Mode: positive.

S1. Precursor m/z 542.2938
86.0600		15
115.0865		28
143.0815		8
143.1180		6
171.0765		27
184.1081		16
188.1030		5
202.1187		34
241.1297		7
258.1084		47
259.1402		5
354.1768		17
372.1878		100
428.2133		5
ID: Fragments with one fitting formula: 171.0765 C7H11N2O3+, 143.1180 C7H15N2O+, 143.0815 C6H11N2O2+, 115.0865 C5H11N2O+, 86.0600 C4H8NO+. RT = 128 s

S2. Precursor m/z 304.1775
60.0557		10
70.0652		14 C4H8N+
91.0543		16 C7H7+
98.0602		46 C5H8NO+
120.0809		23 C8H10N+ (loss of C7H12N4O2)
130.0652		4 C9H8N+ (loss of C6H14N4O2)
172.1125		7 C12H14N+ (loss of C3H8N4O2)
175.0868		10 C10H11N2O+ (loss of C5H11N3O)
200.1072		16 C13H14NO+ (loss of C2H8N4O)
217.1340		56 C13H17N2O+ (loss of C2H5N3O)
244.1449		5 C14H18N3O+ (loss of CH4N2O)
245.1289		100 C14H17N2O2+ (loss of CH5N3)
287.1508		7 C15H19N4O2+ (loss of NH3)
304.1771		26 C15H22N5O2+ (precursor)
ID: Likely N=C(N)NCCCC1NC(=O)C(Cc2ccccc2)NC1=O or a close isomer (C15H21N5O2, [M+H]+). Class: Carboxylic acids and derivatives. (p = 0.74). RT = 131 s.
Chance of each structure for C15H21N5O2 [M+H]+: 74% N=C(N)NCCCC1NC(=O)C(Cc2ccccc2)NC1=O | 26% something else

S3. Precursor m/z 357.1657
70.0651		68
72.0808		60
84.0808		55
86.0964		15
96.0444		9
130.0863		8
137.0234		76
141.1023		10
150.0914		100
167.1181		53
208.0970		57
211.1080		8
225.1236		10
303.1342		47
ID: Formula candidates: C16H25N2O7+ (score 0.56, explains 100%). If right, neutral C16H24N2O7, [M+H]+. Under C16H25N2O7+: assigned ions: 303.1342 C16H19N2O4+, 225.1236 C11H17N2O3+, 211.1080 C10H15N2O3+, 208.0970 C11H14NO3+, 167.1181 C9H15N2O+, 150.0914 C9H12NO+, 141.1023 C7H13N2O+, 137.0234 C7H5O3+, 130.0863 C6H12NO2+, 96.0444 C5H6NO+, 86.0964 C5H12N+, 84.0808 C5H10N+, 72.0808 C4H10N+, 70.0651 C4H8N+. Mass differences fit 3 H2O to 303.1342. RT = 129 s

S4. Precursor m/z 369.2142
70.0652		100 C4H8N+
72.0809		5 C4H10N+
116.0708		29 C5H10NO2+
153.1024		4
155.1181		3
169.1338		70 C9H17N2O+
173.0924		45 C7H13N2O3+ (loss of C10H16N2O2)
187.1081		7 C8H15N2O3+ (loss of C9H14N2O2)
197.1288		13 C10H17N2O2+ (loss of C7H12N2O3)
254.1503		5 C12H20N3O3+ (loss of C5H9NO2)
282.1454		3
ID: Likely Pro-Val-Gly-Pro, CC(C)C(NC(=O)C1CCCN1)C(=O)NCC(=O)N1CCCC1C(=O)O or a close isomer (C17H28N4O5, [M+H]+). Class: Polypeptides. (p = 0.72). RT = 131 s.
Chance of each structure for C17H28N4O5 [M+H]+: 72% Pro-Val-Gly-Pro, CC(C)C(NC(=O)C1CCCN1)C(=O)NCC(=O)N1CCCC1C(=O)O | 28% something else

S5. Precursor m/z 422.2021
70.0645		14 C4H8N+
195.0733		7
222.1211		26 C9H17N3NaO2+
234.1209		5 C10H17N3NaO2+ (loss of C7H12N2O4)
250.1165		5 C10H17N3NaO3+ (loss of C7H12N2O3)
255.1451		4 C11H19N4O3+ (loss of C6H10NNaO3)
268.1269		8 C10H19N3NaO4+ (loss of C7H10N2O2)
279.1428		8 C11H20N4NaO3+ (loss of C6H9NO3)
294.1428		5 C12H21N3NaO4+ (loss of C5H8N2O2)
325.1483		72 C12H22N4NaO5+ (loss of C5H7NO)
332.0457		8
346.0251		5
349.0480		4
422.2009		100 C17H29N5NaO6+ (precursor)
ID: Ion C17H29N5NaO6+, likely [M+Na]+ of C17H29N5O6; structure open. Class: Polypeptides. Another ion of the same compound would help confirm this. (p = 0.86). RT = 129 s

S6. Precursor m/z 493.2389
222.1215		6 C9H17N3NaO2+
266.1110		4 C10H17N3NaO4+
279.1432		6
307.1378		5 C12H20N4NaO4+ (loss of C8H14N2O3)
325.1482		24
365.1797		4 C15H26N4NaO5+ (loss of C5H8N2O2)
387.1647		3
422.2012		85 C17H29N5NaO6+ (loss of C3H5NO)
493.2373		100 C20H34N6NaO7+ (precursor)
ID: Tentative composition C20H34N6NaO7+. (p = 0.75). RT = 130 s

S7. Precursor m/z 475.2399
70.0651		41 C4H8N+
122.0601		8 C7H8NO+
158.0813		13 C7H12NO3+
179.0818		43 C9H11N2O2+
197.0922		7 C9H13N2O3+
205.0975		17 C11H13N2O2+
207.0767		60 C10H11N2O3+
215.1393		100 C10H19N2O3+
221.1288		24 C12H17N2O2+
225.0874		9 C10H13N2O4+
243.0981		12 C10H15N2O5+
249.1238		9 C13H17N2O3+
350.1713		27 C17H24N3O5+ (loss of C3H11NO4)
421.2086		21 C20H29N4O6+ (loss of 3 H2O)
ID: Tentative composition C20H35N4O9+. The call may need more than this one scan. (p = 0.56). RT = 128 s

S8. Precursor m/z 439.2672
70.0651		71 C4H8N+
72.0807		9 C4H10N+
86.0600		4 C4H8NO+
86.0963		6 C5H12N+
110.0713		13 C5H8N3+
115.0866		42 C5H11N2O+
127.0867		56 C6H11N2O+
143.1181		15 C7H15N2O+
155.0816		26 C7H11N2O2+
167.0820		5 C8H11N2O2+
212.1401		100 C10H18N3O2+
213.0990		13 C8H13N4O3+
251.1513		15 C12H19N4O2+ (loss of C8H16N2O3)
269.1620		76
ID: Tentative composition C20H35N6O5+. (p = 0.63). RT = 129 s

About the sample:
Source: Burkholderia
MS platform: Orbitrap ID-X
Preparation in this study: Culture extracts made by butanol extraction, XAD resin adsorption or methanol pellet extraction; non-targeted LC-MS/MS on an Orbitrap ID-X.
Run details: method: Orbitrap ID-X LC-MS/MS; medium: 2S4G; extract: butanol
Project: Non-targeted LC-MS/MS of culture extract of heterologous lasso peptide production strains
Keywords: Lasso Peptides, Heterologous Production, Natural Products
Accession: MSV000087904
